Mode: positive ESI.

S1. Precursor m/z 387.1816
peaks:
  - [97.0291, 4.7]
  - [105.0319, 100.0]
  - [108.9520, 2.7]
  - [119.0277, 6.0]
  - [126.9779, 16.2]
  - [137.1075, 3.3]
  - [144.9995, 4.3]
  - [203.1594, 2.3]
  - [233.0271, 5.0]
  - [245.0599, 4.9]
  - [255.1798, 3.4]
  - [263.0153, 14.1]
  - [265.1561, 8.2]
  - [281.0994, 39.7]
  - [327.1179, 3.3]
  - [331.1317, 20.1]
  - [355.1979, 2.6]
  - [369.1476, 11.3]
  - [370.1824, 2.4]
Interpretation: Best ion formula, uncertain: C22H27O6+. This scan alone may not settle the call. Some main peaks are unassigned, so the spectrum may be mixed. RT 3.6 min.

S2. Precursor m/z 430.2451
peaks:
  - [115.0395, 2.8]
  - [123.1174, 16.9, "C9H15+"]
  - [159.0660, 4.5, "C7H11O4+"]
  - [176.0928, 5.5, "C7H14NO4+"]
  - [216.1242, 100.0, "C10H18NO4+"]
  - [242.1401, 4.3, "C12H20NO4+"]
  - [298.2025, 2.2]
  - [430.2460, 32.0, "C21H36NO8+ (precursor)"]
Interpretation: Tentatively COC(=O)CCC(=O)OCCN1C(C)(C)CC(OC(=O)CCC(=O)OC)CC1(C)C (C21H35NO8, [M+H]+). Class: Carboxylic acids and derivatives. RT 3.9 min.
Chance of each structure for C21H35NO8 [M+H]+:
  COC(=O)CCC(=O)OCCN1C(C)(C)CC(OC(=O)CCC(=O)OC)CC1(C)C (69%)
  CC1(C)CC(OC(=O)CCCC(=O)O)CC(C)(C)N1CCOC(=O)CCCC(=O)O (in silico) (3%)
  other (28%)

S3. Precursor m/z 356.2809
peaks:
  - [121.0652, 33.4, "C8H9O+"]
  - [133.0865, 16.6]
  - [139.0761, 5.6, "C8H11O2+"]
  - [147.0810, 2.6]
  - [165.0917, 47.1, "C10H13O2+"]
  - [183.1021, 2.1]
  - [209.1182, 4.4]
  - [227.1287, 100.0, "C12H19O4+"]
Interpretation: Tentatively CC(C)(C)CC(C)(C)c1ccc(OCCOCCOCCO)cc1 or a related isomer (C20H34O4, [M+NH4]+). Class: Benzene and substituted derivatives. RT 3.9 min.
Chance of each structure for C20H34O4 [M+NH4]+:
  CC(C)(C)CC(C)(C)c1ccc(OCCOCCOCCO)cc1 (38%)
  CCCCCC(C)(C)c1ccc(OCCOCCOCCO)cc1 (6%)
  other (56%)

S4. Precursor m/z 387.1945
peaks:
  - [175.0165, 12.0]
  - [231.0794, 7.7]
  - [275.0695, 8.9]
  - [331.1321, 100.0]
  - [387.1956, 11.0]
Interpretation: Mass differences fit C4H8 to 331.1321. Candidate ion formulas, none certain: C18H31N2O5S+, score 0.17; C19H32O6P+, score 0.13. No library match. RT 3.9 min.

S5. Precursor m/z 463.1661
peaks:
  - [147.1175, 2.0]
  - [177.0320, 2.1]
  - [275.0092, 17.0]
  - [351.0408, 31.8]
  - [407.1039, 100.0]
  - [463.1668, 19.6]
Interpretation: Mass differences fit C4H8 to 407.1039. Candidate ion formulas, none certain: C21H27N4O6S+, score 0.09. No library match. RT 4.2 min.

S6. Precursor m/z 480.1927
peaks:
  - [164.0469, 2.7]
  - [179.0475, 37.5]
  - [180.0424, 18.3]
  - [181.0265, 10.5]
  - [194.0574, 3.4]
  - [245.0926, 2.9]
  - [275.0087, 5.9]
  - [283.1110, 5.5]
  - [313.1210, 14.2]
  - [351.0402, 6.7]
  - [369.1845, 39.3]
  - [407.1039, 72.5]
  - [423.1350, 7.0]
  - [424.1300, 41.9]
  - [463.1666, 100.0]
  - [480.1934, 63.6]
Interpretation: Mass differences fit NH3 to 463.1666, C4H8 to 424.1300. Candidate ion formulas, none certain: C29H26N3O4+, score 0.52. Under C29H26N3O4+: fragments: 463.1666 C29H23N2O4+, 424.1300 C25H18N3O4+, 423.1350 C26H19N2O4+, 407.1039 C25H15N2O4+, 369.1845 C26H25O2+, 283.1110 C21H15O+. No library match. RT 4.2 min.

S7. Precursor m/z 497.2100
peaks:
  - [97.0052, 18.0, "CH6O3P+"]
  - [101.0600, 3.0]
  - [117.0106, 2.9]
  - [127.0162, 3.0]
  - [149.0370, 6.6, "C5H10O3P+"]
  - [167.0476, 8.4, "C5H12O4P+"]
  - [179.0477, 3.1]
  - [181.0270, 7.7, "C5H10O5P+"]
  - [182.0306, 2.8]
  - [189.0321, 21.3, "C7H10O4P+"]
  - [195.0428, 7.7]
  - [196.0461, 2.9]
  - [197.0585, 51.8]
  - [241.0639, 12.7]
  - [245.0951, 100.0]
  - [284.1143, 4.0]
  - [301.1578, 36.4, "C15H26O4P+"]
  - [313.1218, 5.6, "C15H22O5P+"]
  - [314.1250, 10.7]
  - [315.1268, 3.7]
  - [363.1589, 2.3]
  - [369.1845, 5.4, "C19H30O5P+"]
  - [370.1878, 23.8]
  - [371.1906, 11.6]
  - [391.1093, 6.6]
  - [401.2110, 55.9, "C20H34O6P+ (loss of CH5O3P)"]
  - [409.1187, 3.6]
  - [419.2215, 16.3]
  - [439.1304, 5.9, "C17H29O9P2+ (loss of C4H10)"]
  - [440.1339, 26.8]
  - [441.1358, 15.5]
  - [447.1721, 12.6, "C20H33O7P2+ (loss of CH6O2)"]
Interpretation: Best ion formula, uncertain: C21H39O9P2+. RT 4.3 min.

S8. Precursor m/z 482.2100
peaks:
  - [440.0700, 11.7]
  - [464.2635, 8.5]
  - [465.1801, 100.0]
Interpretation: Candidate ion formulas, none certain: C23H30F2N3O6+, score 0.15; C29H28N3O4+, score 0.15. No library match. RT 4.3 min.

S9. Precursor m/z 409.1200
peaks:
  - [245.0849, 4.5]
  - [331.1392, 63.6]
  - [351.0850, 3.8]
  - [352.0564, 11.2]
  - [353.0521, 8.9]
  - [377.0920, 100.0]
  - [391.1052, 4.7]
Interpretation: Likely metal adduct ion. This scan alone may not settle the call. RT 4.3 min.

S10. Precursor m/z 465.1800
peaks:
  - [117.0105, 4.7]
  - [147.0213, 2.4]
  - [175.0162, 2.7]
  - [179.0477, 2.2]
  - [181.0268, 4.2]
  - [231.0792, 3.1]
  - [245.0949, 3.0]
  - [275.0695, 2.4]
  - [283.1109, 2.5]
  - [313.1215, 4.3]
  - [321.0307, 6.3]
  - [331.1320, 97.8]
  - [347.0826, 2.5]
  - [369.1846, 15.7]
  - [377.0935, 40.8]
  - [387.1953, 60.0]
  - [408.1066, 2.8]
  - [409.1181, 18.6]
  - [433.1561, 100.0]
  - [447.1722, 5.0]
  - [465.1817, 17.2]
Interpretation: Mass differences fit CH4O to 433.1561, C4H8 to 409.1181. Candidate ion formulas, none certain: C21H29N4O6S+, score 0.16. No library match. RT 4.4 min.

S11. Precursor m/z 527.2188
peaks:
  - [101.0600, 4.1, "C5H9O2+"]
  - [127.0161, 62.0, "C2H8O4P+"]
  - [179.0475, 10.3, "C6H12O4P+"]
  - [189.0320, 21.0, "C7H10O4P+"]
  - [197.0583, 18.0, "C6H14O5P+"]
  - [227.0691, 100.0]
  - [241.0637, 23.3]
  - [245.0950, 52.2]
  - [301.1575, 2.7]
  - [345.1479, 2.7]
  - [401.2108, 90.6, "C20H34O6P+"]
  - [527.2187, 3.3, "C22H41O10P2+ (precursor)"]
Interpretation: Likely formula C22H40O10P2 ([M+H]+, ion C22H41O10P2+). RT 4.4 min.
Chance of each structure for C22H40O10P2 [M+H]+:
  COP(=O)(OC)OCC(CO)(CO)COP(=O)(OC)Oc1ccc(C(C)(C)C)cc1C(C)(C)C (in silico) (14%)
  other (86%)

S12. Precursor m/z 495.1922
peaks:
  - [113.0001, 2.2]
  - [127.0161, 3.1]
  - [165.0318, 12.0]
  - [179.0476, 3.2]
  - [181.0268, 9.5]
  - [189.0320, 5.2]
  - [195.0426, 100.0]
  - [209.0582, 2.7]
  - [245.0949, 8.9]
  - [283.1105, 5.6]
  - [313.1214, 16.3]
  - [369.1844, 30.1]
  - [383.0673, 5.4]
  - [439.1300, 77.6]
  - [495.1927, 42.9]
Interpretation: Mass differences fit C4H8 to 439.1300. Candidate ion formulas, none certain: C21H37O9P2+, score 0.27. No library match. RT 4.6 min.

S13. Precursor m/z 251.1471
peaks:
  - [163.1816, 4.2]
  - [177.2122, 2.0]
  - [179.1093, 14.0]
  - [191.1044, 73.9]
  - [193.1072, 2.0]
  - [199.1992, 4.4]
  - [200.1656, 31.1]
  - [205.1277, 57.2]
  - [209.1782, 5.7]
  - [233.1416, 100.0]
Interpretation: Best ion formula, uncertain: C15H23OS+. This scan alone may not settle the call. Some main peaks are unassigned, so the spectrum may be mixed. RT 4.6 min.

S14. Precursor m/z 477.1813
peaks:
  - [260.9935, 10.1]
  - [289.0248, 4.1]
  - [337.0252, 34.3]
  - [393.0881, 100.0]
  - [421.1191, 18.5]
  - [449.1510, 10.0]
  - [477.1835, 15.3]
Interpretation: Mass differences fit C2H4 to 449.1510, C4H8 to 421.1191. Candidate ion formulas, none certain: C18H29N4O11+, score 0.09. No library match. RT 4.7 min.

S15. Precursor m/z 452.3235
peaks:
  - [101.0964, 3.5]
  - [107.0705, 10.1, "C4H11O3+"]
  - [111.0444, 8.3, "C6H7O2+"]
  - [145.1230, 69.1, "C8H17O2+"]
  - [155.0710, 65.8, "C8H11O3+"]
  - [157.0865, 20.3, "C8H13O3+"]
  - [163.1336, 100.0, "C8H19O3+"]
  - [173.0816, 13.2, "C8H13O4+"]
  - [201.1130, 2.7]
  - [217.1081, 35.9, "C10H17O5+"]
  - [255.1603, 31.2]
  - [261.1344, 12.5]
  - [273.1710, 5.1]
  - [317.1972, 57.0]
Interpretation: Likely Bis[2-(2-butoxyethoxy)ethyl] hexandioate, CCCCOCCOCCOC(=O)CCCCC(=O)OCCOCCOCCCC (C22H42O8, [M+NH4]+). RT 4.9 min.
Chance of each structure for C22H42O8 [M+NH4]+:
  Bis[2-(2-butoxyethoxy)ethyl] hexandioate, CCCCOCCOCCOC(=O)CCCCC(=O)OCCOCCOCCCC (72%)
  bis[2-[2-(2-methylpropoxy)ethoxy]ethyl] hexanedioate, CC(C)COCCOCCOC(=O)CCCCC(=O)OCCOCCOCC(C)C (7%)
  bis[2-(2-butoxyethoxy)ethyl] 3-methylpentanedioate, CCCCOCCOCCOC(=O)CC(C)CC(=O)OCCOCCOCCCC (3%)
  other (18%)

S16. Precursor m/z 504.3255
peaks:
  - [217.1000, 2.6]
  - [319.1101, 5.2, "C17H20O4P+"]
  - [375.1737, 100.0, "C21H28O4P+"]
  - [431.2361, 74.2, "C25H36O4P+ (loss of C4H11N)"]
  - [487.2995, 21.0, "C29H44O4P+ (loss of NH3)"]
Interpretation: Best ion formula, uncertain: C29H47NO4P+. RT 5.0 min.
Chance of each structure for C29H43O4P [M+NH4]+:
  CC(C)(C)c1cc2c(c(C(C)(C)C)c1)OP(=O)(O)Oc1c(cc(C(C)(C)C)cc1C(C)(C)C)C2 (47%)
  other (53%)

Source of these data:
Sample origin: Homo sapiens
Mass spectrometer: LTQ Velos ETD
Study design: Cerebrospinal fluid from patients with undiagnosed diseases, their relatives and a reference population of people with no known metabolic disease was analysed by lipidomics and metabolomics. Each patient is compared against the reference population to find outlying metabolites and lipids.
Sample metadata: material: cerebrospinal fluid; method: LC-MS/MS lipidomics, positive mode; clinical group: reference population, no known metabolic disease
Dataset: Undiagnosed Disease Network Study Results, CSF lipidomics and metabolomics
